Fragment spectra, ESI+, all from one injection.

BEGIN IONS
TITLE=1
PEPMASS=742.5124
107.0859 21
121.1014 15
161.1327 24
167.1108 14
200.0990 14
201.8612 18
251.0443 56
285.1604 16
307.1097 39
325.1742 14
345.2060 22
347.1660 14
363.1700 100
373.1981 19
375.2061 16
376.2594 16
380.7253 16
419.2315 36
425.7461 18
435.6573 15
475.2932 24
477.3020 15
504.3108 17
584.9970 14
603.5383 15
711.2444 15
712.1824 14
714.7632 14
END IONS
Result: No formula scored well. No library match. The spectrum may be mixed. Observed at 12.6 min. CE 15.

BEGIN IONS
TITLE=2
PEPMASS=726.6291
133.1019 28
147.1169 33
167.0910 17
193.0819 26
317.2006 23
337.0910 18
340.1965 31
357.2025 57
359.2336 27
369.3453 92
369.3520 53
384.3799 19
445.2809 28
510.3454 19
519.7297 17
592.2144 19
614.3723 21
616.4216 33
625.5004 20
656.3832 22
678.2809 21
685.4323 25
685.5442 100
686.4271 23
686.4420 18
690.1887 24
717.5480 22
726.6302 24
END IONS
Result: No formula scored well. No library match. The spectrum may be mixed. Observed at 12.8 min. CE 15.

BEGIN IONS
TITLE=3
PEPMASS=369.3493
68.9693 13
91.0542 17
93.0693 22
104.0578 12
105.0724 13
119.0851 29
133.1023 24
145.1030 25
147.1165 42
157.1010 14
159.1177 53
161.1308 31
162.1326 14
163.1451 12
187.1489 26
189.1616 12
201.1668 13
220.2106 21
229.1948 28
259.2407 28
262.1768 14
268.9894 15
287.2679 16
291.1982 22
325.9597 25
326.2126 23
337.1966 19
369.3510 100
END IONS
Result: Ion formula probably C27H45+. Observed at 12.9 min. CE 15.

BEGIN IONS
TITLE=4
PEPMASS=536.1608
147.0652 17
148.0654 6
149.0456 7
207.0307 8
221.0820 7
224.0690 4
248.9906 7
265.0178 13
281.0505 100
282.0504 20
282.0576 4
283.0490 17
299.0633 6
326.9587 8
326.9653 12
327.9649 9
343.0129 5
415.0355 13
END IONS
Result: Reads as siloxane background ion. (p = 0.95). Observed at 13.0 min. CE 15.

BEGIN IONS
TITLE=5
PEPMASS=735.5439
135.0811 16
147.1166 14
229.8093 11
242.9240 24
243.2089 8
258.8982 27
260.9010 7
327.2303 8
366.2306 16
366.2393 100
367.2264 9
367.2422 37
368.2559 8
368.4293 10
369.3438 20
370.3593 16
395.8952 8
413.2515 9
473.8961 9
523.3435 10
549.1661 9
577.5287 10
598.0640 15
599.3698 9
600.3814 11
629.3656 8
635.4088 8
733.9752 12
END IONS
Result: No formula scored well. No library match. The spectrum may be mixed. Observed at 13.3 min. CE 15.

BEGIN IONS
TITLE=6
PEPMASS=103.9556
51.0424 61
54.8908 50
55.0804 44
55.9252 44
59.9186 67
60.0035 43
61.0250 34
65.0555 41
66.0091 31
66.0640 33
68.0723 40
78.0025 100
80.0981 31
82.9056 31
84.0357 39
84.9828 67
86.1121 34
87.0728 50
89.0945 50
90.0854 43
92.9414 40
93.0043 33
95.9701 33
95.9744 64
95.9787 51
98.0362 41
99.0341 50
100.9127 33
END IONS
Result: No formula scored well. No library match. Observed at 13.4 min. CE 15.

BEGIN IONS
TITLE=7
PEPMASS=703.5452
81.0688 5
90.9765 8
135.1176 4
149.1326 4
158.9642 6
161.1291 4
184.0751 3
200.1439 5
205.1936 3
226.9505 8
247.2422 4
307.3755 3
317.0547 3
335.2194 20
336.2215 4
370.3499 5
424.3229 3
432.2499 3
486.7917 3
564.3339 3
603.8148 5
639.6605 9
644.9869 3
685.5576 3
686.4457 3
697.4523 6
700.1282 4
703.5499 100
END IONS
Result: No formula scored well. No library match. The spectrum may be mixed. Observed at 13.4 min. CE 15.

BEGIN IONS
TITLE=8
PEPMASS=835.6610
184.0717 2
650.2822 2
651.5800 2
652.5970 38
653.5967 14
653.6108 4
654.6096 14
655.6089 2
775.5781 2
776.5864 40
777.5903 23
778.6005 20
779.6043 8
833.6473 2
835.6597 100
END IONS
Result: No formula scored well. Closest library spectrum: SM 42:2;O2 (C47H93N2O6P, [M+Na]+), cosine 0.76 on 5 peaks; too weak to name it. Observed at 13.5 min. CE 15.

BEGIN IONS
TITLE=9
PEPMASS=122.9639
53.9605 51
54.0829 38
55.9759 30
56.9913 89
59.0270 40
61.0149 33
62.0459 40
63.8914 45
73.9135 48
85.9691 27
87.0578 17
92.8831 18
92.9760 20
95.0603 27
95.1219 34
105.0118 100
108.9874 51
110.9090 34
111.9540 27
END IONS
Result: Mass differences fit C3H9N to 63.8914. No formula scored well. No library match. Observed at 13.6 min. CE 15.

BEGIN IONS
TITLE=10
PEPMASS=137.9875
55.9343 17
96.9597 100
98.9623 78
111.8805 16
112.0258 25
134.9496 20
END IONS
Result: Reads as inorganic or metal-containing ion. This scan alone may not settle the call. (p = 0.78). Observed at 15.0 min. CE 15.

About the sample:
Acquired on: Waters SYNAPT G2-S
